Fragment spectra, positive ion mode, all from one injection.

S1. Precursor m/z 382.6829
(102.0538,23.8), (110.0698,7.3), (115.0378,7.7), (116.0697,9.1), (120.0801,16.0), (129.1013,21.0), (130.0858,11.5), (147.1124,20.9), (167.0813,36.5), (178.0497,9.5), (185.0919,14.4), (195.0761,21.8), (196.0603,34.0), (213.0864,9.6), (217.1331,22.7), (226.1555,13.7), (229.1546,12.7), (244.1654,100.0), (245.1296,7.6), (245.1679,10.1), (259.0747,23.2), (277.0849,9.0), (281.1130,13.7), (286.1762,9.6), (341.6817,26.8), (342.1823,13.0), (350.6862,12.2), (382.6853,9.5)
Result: Low-mass fragments fit 116.0697 C5H10NO2+, 102.0538 C4H8NO2+. No confident formula. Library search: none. tR 3.7 min.

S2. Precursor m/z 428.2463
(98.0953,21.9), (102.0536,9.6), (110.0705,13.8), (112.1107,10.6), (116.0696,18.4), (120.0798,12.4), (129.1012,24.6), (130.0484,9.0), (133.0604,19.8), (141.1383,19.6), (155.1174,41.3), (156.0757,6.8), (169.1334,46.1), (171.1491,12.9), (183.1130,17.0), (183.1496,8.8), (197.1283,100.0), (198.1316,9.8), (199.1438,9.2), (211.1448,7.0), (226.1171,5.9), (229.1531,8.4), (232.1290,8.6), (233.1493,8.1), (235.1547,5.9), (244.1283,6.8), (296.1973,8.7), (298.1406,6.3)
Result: C19H34N5O6+; most likely C19H33N5O6 as [M+H]+. No structure assigned. This scan alone may not settle the call. Estimated probability 0.86. tR 3.7 min.
Fragment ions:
  m/z 98.0953 C6H12N+
  m/z 102.0536 C4H8NO2+
  m/z 110.0705 C5H8N3+
  m/z 112.1107 C7H14N+
  m/z 116.0696 C5H10NO2+
  m/z 129.1012 C6H13N2O+
  m/z 130.0484 C5H8NO3+
  m/z 133.0604 C4H9N2O3+
  m/z 141.1383 C8H17N2+
  m/z 155.1174 C8H15N2O+
  m/z 156.0757 C6H10N3O2+
  m/z 169.1334 C9H17N2O+
  m/z 171.1491 C9H19N2O+
  m/z 183.1130 C9H15N2O2+
  m/z 183.1496 C10H19N2O+
  m/z 197.1283 C10H17N2O2+
  m/z 199.1438 C10H19N2O2+
  m/z 226.1171 C10H16N3O3+
  m/z 229.1531 C11H21N2O3+
  m/z 232.1290 C9H18N3O4+
  m/z 233.1493 C10H21N2O4+
  m/z 244.1283 C10H18N3O4+
  m/z 296.1973 C15H26N3O3+

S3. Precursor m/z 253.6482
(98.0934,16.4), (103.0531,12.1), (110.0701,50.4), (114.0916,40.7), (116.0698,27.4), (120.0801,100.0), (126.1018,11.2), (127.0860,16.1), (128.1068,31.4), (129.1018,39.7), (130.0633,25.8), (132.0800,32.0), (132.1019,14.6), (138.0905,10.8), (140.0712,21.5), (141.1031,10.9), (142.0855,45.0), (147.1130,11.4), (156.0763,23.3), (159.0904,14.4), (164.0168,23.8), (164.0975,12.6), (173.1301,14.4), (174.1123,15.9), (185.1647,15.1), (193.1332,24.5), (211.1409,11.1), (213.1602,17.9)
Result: No confident formula. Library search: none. tR 3.9 min.

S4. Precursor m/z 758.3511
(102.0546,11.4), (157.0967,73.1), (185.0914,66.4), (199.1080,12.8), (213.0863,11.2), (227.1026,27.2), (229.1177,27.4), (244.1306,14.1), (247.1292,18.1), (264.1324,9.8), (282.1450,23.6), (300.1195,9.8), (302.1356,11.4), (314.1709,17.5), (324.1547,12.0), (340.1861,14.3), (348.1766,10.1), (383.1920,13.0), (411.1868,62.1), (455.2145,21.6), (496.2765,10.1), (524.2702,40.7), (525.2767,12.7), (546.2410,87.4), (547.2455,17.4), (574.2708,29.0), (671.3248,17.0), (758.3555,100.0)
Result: Low-mass fragments fit 102.0546 C4H8NO2+. No confident formula. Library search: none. tR 3.9 min.

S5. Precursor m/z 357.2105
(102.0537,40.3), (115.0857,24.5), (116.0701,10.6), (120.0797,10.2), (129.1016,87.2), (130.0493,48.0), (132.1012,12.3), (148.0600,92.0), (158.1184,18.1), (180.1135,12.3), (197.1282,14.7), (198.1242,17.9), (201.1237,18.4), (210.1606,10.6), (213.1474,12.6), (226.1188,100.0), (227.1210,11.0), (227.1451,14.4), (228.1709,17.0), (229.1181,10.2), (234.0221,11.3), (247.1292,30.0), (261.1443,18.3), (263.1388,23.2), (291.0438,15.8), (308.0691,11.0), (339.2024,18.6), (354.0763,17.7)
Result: C16H29N4O5+; most likely C16H28N4O5 as [M+H]+. No structure assigned. This scan alone may not settle the call. Estimated probability 0.83. tR 4.0 min.
Fragment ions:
  m/z 102.0537 C4H8NO2+
  m/z 115.0857 C5H11N2O+
  m/z 116.0701 C5H10NO2+
  m/z 129.1016 C6H13N2O+
  m/z 130.0493 C5H8NO3+
  m/z 132.1012 C6H14NO2+
  m/z 148.0600 C5H10NO4+
  m/z 158.1184 C8H16NO2+
  m/z 197.1282 C10H17N2O2+
  m/z 201.1237 C9H17N2O3+
  m/z 213.1474 C12H21O3+
  m/z 228.1709 C11H22N3O2+
  m/z 229.1181 C10H17N2O4+
  m/z 261.1443 C11H21N2O5+
  m/z 263.1388 C14H19N2O3+
  m/z 339.2024 C16H27N4O4+
Possible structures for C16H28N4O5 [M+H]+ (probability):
  Pro-Gln-Ile, CCC(C)C(NC(=O)C(CCC(N)=O)NC(=O)C1CCCN1)C(=O)O 14%
  none of these 86%

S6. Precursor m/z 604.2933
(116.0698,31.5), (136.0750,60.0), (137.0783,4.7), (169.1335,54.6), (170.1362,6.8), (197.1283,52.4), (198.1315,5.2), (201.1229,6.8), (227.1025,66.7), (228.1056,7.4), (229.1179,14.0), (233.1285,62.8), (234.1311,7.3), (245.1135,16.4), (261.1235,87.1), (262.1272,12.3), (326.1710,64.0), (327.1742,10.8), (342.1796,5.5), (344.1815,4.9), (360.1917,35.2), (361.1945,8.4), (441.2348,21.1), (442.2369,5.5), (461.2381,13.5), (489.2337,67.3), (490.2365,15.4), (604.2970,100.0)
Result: Likely beta-casochemotide-1, CC(C)C(NC(=O)C1CCCN1C(=O)C(N)Cc1ccc(O)cc1)C(=O)NC(CCC(=O)O)C(=O)N1CCCC1C(=O)O or a close isomer (C29H41N5O9, [M+H]+). Likely class: Polypeptides. Estimated probability 0.74. tR 4.0 min.
Fragment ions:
  m/z 116.0698 C5H10NO2+
  m/z 136.0750 C8H10NO+
  m/z 169.1335 C9H17N2O+
  m/z 197.1283 C10H17N2O2+
  m/z 201.1229 C9H17N2O3+
  m/z 227.1025 C10H15N2O4+
  m/z 229.1179 C10H17N2O4+
  m/z 342.1796 C19H24N3O3+
  m/z 489.2337 C24H33N4O7+
  m/z 604.2970 C29H42N5O9+ precursor
Possible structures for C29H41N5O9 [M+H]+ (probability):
  beta-casochemotide-1, CC(C)C(NC(=O)C1CCCN1C(=O)C(N)Cc1ccc(O)cc1)C(=O)NC(CCC(=O)O)C(=O)N1CCCC1C(=O)O 74%
  none of these 26%

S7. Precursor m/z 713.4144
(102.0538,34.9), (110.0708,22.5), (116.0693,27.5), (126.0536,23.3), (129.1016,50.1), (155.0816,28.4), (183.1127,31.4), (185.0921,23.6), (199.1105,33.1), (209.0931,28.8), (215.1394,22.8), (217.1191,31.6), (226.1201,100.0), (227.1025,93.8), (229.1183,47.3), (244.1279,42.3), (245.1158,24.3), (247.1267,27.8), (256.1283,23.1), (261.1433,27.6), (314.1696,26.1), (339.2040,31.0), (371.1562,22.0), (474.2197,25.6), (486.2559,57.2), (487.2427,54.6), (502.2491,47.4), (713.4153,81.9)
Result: Best ion formula, uncertain: C32H57N8O10+. This ion alone may not settle the call. Estimated probability 0.52. tR 4.0 min.
Fragment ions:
  m/z 102.0538 C4H8NO2+
  m/z 110.0708 C5H8N3+
  m/z 116.0693 C5H10NO2+
  m/z 126.0536 C6H8NO2+
  m/z 129.1016 C6H13N2O+
  m/z 155.0816 C7H11N2O2+
  m/z 183.1127 C9H15N2O2+
  m/z 185.0921 C8H13N2O3+
  m/z 199.1105 C14H15O+
  m/z 226.1201 C15H16NO+
  m/z 474.2197 C19H32N5O9+
  m/z 486.2559 C21H36N5O8+
  m/z 502.2491 C21H36N5O9+
  m/z 713.4153 C32H57N8O10+ precursor

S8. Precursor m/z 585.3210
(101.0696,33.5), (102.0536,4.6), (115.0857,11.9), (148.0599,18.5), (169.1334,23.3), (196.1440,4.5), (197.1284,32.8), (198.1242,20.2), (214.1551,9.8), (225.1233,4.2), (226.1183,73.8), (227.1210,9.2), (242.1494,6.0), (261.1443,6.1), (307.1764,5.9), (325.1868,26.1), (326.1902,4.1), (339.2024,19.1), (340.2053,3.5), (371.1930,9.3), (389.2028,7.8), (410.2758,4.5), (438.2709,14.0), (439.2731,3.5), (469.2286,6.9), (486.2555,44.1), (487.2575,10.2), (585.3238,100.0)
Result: Tentatively CC(C)CC(NC(=O)C(CCC(N)=O)NC(=O)C1CCCN1C(=O)C(N)C(C)C)C(=O)NC(CCC(=O)O)C(=O)O or a related isomer (C26H44N6O9, [M+H]+). Likely class: Polypeptides. Estimated probability 0.52. tR 4.0 min.
Fragment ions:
  m/z 101.0696 C4H9N2O+
  m/z 102.0536 C4H8NO2+
  m/z 115.0857 C5H11N2O+
  m/z 169.1334 C9H17N2O+
  m/z 196.1440 C10H18N3O+
  m/z 197.1284 C10H17N2O2+
  m/z 225.1233 C11H17N2O3+
  m/z 226.1183 C10H16N3O3+
  m/z 242.1494 C11H20N3O3+
  m/z 371.1930 C16H27N4O6+
  m/z 469.2286 C21H33N4O8+
  m/z 486.2555 C21H36N5O8+
  m/z 585.3238 C26H45N6O9+ precursor
Possible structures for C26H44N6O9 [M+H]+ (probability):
  CC(C)CC(NC(=O)C(CCC(N)=O)NC(=O)C1CCCN1C(=O)C(N)C(C)C)C(=O)NC(CCC(=O)O)C(=O)O 22%
  CCC(C)C(NC(=O)C(CCC(N)=O)NC(=O)C1CCCN1C(=O)C(N)C(C)C)C(=O)NC(CCC(=O)O)C(=O)O (in silico) 4%
  none of these 74%

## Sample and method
Organism: Photorhabdus or Xenorhabdus
Instrument: impact
Study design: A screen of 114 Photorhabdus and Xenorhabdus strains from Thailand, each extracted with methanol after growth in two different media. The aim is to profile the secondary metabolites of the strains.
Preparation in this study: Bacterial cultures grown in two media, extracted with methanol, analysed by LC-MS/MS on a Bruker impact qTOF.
Extract: methanol
Material: bacterial culture extract
Method: Bruker impact qTOF LC-MS/MS
Dataset: PhotoXeno Thai screen
MassIVE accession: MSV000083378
